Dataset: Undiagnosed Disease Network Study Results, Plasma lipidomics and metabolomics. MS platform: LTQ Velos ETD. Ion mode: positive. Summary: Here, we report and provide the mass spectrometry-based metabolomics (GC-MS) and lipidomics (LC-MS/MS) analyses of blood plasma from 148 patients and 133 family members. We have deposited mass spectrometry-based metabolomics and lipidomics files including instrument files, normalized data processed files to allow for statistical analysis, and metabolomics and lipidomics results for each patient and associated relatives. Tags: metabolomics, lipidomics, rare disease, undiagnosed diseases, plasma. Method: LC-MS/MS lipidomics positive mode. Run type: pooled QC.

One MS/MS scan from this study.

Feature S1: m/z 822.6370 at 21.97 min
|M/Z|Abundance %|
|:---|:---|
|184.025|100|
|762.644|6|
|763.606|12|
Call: Ion formula probably C48H89NO7P+. This scan alone may not settle the call.
